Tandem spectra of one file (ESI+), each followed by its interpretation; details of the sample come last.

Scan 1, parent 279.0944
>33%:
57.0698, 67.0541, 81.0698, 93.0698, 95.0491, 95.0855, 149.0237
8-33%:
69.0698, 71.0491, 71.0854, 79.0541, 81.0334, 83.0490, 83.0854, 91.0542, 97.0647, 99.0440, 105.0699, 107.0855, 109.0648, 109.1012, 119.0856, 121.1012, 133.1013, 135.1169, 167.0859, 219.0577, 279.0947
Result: The ion is C18H16OP+. It comes off at 531 s.

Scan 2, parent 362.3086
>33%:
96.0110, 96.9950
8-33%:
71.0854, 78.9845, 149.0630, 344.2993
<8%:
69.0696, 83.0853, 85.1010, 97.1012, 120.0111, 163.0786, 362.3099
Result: Tentative composition C23H40NO2+. A better scan would help confirm this. Some main peaks are unassigned, so the spectrum may be mixed. It comes off at 533 s.

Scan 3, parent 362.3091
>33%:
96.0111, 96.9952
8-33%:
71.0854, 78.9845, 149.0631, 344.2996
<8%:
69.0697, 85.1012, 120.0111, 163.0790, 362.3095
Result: Fragments with one fitting formula: 71.0854 C5H11+, 69.0697 C5H9+. It comes off at 538 s.

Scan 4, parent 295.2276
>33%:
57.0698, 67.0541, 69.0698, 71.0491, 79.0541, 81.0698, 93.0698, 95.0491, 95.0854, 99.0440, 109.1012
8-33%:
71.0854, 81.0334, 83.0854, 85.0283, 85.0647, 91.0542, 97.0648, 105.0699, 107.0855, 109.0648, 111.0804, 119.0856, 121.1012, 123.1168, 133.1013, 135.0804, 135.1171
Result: Fragments with one fitting formula: 135.1171 C10H15+, 123.1168 C9H15+, 121.1012 C9H13+, 119.0856 C9H11+, 109.1012 C8H13+, 107.0855 C8H11+, 105.0699 C8H9+, 95.0854 C7H11+, 93.0698 C7H9+, 91.0542 C7H7+, 85.0283 C4H5O2+, 83.0854 C6H11+, 81.0698 C6H9+, 79.0541 C6H7+, 71.0854 C5H11+, 69.0698 C5H9+, 67.0541 C5H7+, 57.0698 C4H9+. It comes off at 538 s.

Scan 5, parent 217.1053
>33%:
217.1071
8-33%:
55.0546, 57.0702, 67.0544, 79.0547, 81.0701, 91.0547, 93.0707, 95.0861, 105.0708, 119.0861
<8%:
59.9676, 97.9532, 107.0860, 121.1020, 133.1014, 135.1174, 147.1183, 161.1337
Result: Tentative formulas, best first: C14H17S+ (score 0.75, explains 83%). Under C14H17S+: assigned ions: 135.1174 C10H15+, 121.1020 C9H13+, 119.0861 C9H11+, 107.0860 C8H11+, 105.0708 C8H9+, 95.0861 C7H11+, 93.0707 C7H9+, 91.0547 C7H7+, 81.0701 C6H9+, 79.0547 C6H7+, 67.0544 C5H7+, 57.0702 C4H9+, 55.0546 C4H7+. It comes off at 538 s.

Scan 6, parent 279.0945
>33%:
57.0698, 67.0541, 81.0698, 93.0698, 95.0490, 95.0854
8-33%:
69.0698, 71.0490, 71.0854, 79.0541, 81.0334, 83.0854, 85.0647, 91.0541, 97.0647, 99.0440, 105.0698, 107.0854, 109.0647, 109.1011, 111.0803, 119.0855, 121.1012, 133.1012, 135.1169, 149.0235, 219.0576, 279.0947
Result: The ion is C18H16OP+. It comes off at 540 s.

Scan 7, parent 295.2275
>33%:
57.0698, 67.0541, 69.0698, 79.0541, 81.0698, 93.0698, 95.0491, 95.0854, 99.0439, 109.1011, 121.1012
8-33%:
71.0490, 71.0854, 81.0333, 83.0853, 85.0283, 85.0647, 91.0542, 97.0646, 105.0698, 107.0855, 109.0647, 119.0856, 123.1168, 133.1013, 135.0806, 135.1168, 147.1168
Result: Fragments with one fitting formula: 147.1168 C11H15+, 135.1168 C10H15+, 123.1168 C9H15+, 121.1012 C9H13+, 119.0856 C9H11+, 109.1011 C8H13+, 107.0855 C8H11+, 105.0698 C8H9+, 95.0854 C7H11+, 93.0698 C7H9+, 91.0542 C7H7+, 85.0283 C4H5O2+, 83.0853 C6H11+, 81.0698 C6H9+, 79.0541 C6H7+, 71.0854 C5H11+, 69.0698 C5H9+, 67.0541 C5H7+, 57.0698 C4H9+. It comes off at 542 s.

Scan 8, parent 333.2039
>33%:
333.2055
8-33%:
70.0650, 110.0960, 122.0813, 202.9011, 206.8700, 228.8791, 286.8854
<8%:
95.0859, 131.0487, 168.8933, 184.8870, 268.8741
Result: Fragments with one fitting formula: 122.0813 C4H12NO3+, 110.0960 C7H12N+, 95.0859 C7H11+, 70.0650 C4H8N+. It comes off at 544 s.

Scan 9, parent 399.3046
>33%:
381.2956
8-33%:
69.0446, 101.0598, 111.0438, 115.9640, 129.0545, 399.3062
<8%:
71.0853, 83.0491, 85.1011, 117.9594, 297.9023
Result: Fragments with one fitting formula: 71.0853 C5H11+, 69.0446 C3H5N2+. Tentative formulas, best first: C22H43N2O2S+ (score 0.37, explains 72%). It comes off at 544 s.

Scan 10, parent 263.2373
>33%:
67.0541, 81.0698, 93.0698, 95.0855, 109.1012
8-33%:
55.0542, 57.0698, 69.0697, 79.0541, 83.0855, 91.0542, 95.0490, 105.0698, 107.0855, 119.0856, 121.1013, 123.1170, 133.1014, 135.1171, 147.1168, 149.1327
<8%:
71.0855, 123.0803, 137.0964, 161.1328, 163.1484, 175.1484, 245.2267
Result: The ion is C18H31O+. Class: Fatty Acyls. It comes off at 544 s.
Assigned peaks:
55.0542: C4H7+
57.0698: C4H9+
67.0541: C5H7+
69.0697: C5H9+
71.0855: C5H11+
79.0541: C6H7+
81.0698: C6H9+
83.0855: C6H11+
91.0542: C7H7+
93.0698: C7H9+
95.0490: C6H7O+
95.0855: C7H11+
105.0698: C8H9+
107.0855: C8H11+
109.1012: C8H13+
119.0856: C9H11+
121.1013: C9H13+
123.0803: C8H11O+
123.1170: C9H15+
135.1171: C10H15+
137.0964: C9H13O+
147.1168: C11H15+
149.1327: C11H17+
161.1328: C12H17+
163.1484: C12H19+
175.1484: C13H19+
245.2267: C18H29+

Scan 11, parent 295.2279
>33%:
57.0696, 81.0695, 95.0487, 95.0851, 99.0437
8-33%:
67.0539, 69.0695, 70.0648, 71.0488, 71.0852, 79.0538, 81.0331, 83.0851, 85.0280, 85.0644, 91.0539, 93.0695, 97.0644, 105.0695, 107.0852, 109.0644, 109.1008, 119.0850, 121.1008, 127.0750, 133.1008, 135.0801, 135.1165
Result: Fragments with one fitting formula: 135.1165 C10H15+, 121.1008 C9H13+, 119.0850 C9H11+, 109.1008 C8H13+, 107.0852 C8H11+, 105.0695 C8H9+, 95.0851 C7H11+, 93.0695 C7H9+, 91.0539 C7H7+, 85.0280 C4H5O2+, 83.0851 C6H11+, 81.0695 C6H9+, 79.0538 C6H7+, 71.0852 C5H11+, 70.0648 C4H8N+, 69.0695 C5H9+, 67.0539 C5H7+, 57.0696 C4H9+. It comes off at 547 s.

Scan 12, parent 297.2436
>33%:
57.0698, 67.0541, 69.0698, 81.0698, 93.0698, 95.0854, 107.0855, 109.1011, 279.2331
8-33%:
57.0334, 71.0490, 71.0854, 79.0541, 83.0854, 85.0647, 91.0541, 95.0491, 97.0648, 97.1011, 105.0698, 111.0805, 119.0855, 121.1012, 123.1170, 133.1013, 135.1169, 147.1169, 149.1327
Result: Tentatively the lipid FA 18:1;O2 (C18H34O4, [M+H-H2O]+). It comes off at 548 s.
Assigned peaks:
57.0334: C3H5O+
57.0698: C4H9+
67.0541: C5H7+
69.0698: C5H9+
71.0490: C4H7O+
71.0854: C5H11+
79.0541: C6H7+
81.0698: C6H9+
83.0854: C6H11+
85.0647: C5H9O+
91.0541: C7H7+
93.0698: C7H9+
95.0491: C6H7O+
95.0854: C7H11+
97.0648: C6H9O+
97.1011: C7H13+
105.0698: C8H9+
107.0855: C8H11+
109.1011: C8H13+
111.0805: C7H11O+
119.0855: C9H11+
121.1012: C9H13+
123.1170: C9H15+
135.1169: C10H15+
147.1169: C11H15+
149.1327: C11H17+
279.2331: C18H31O2+

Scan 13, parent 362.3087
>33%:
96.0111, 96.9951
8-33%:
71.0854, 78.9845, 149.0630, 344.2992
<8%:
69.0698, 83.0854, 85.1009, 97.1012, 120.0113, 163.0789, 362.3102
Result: Fragments with one fitting formula: 83.0854 C6H11+, 71.0854 C5H11+, 69.0698 C5H9+. It comes off at 548 s.

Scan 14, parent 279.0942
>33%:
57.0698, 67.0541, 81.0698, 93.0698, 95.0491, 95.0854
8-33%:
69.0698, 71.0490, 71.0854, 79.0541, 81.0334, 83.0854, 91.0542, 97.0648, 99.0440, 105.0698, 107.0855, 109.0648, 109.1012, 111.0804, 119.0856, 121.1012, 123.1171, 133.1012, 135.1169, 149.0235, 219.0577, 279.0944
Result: The ion is C18H16OP+. It comes off at 549 s.

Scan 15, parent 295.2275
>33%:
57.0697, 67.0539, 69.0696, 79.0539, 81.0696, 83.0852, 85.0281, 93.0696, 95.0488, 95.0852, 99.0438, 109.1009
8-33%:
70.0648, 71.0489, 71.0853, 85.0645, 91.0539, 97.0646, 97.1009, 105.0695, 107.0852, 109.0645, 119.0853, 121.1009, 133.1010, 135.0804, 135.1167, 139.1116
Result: Fragments with one fitting formula: 135.1167 C10H15+, 121.1009 C9H13+, 119.0853 C9H11+, 109.1009 C8H13+, 107.0852 C8H11+, 105.0695 C8H9+, 97.1009 C7H13+, 95.0852 C7H11+, 93.0696 C7H9+, 91.0539 C7H7+, 85.0281 C4H5O2+, 83.0852 C6H11+, 81.0696 C6H9+, 79.0539 C6H7+, 71.0853 C5H11+, 70.0648 C4H8N+, 69.0696 C5H9+, 67.0539 C5H7+, 57.0697 C4H9+. It comes off at 551 s.

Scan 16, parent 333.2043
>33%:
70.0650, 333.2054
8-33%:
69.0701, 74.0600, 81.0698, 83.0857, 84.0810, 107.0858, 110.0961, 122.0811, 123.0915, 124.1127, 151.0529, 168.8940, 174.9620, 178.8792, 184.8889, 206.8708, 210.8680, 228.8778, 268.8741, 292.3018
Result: Fragments with one fitting formula: 124.1127 C8H14N+, 123.0915 C7H11N2+, 122.0811 C4H12NO3+, 110.0961 C7H12N+, 107.0858 C8H11+, 84.0810 C5H10N+, 83.0857 C6H11+, 81.0698 C6H9+, 74.0600 C3H8NO+, 70.0650 C4H8N+, 69.0701 C5H9+. It comes off at 552 s.

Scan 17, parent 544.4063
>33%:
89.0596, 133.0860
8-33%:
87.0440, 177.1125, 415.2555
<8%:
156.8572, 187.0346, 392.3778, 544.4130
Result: Tentatively CCCCCCCCOCCOCCOCCOCCOCCOCCOCCOCCOCCO (C26H54O10, [M+NH4]+). Class: Organooxygen compounds. It comes off at 553 s.
Possible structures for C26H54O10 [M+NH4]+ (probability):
0.64 CCCCCCCCOCCOCCOCCOCCOCCOCCOCCOCCOCCO
0.04 CCCCC(CC)COCCOCCOCCOCCOCCOCCOCCOCCOCCO
0.32 something else
Assigned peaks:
87.0440: C4H7O2+
89.0596: C4H9O2+
177.1125: C8H17O4+
415.2555: C18H39O10+

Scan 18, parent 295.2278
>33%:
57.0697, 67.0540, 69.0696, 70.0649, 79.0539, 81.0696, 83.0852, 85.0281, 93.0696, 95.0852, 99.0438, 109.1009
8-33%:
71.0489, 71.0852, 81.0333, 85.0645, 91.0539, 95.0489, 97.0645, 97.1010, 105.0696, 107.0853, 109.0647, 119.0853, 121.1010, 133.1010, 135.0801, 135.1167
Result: Fragments with one fitting formula: 135.1167 C10H15+, 121.1010 C9H13+, 119.0853 C9H11+, 109.1009 C8H13+, 107.0853 C8H11+, 105.0696 C8H9+, 97.1010 C7H13+, 95.0852 C7H11+, 93.0696 C7H9+, 91.0539 C7H7+, 85.0281 C4H5O2+, 83.0852 C6H11+, 81.0696 C6H9+, 79.0539 C6H7+, 71.0852 C5H11+, 70.0649 C4H8N+, 69.0696 C5H9+, 67.0540 C5H7+, 57.0697 C4H9+. It comes off at 555 s.

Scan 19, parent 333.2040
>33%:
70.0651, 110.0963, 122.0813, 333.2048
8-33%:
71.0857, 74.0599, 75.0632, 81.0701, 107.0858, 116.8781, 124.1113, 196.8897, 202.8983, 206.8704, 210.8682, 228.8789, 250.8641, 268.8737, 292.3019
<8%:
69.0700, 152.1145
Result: Fragments with one fitting formula: 124.1113 C8H14N+, 122.0813 C4H12NO3+, 110.0963 C7H12N+, 107.0858 C8H11+, 81.0701 C6H9+, 74.0599 C3H8NO+, 71.0857 C5H11+, 70.0651 C4H8N+, 69.0700 C5H9+. It comes off at 555 s.

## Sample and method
Acquired on: Orbitrap ID-X
Method: Orbitrap ID-X LC-MS/MS
Run type: blank
Title: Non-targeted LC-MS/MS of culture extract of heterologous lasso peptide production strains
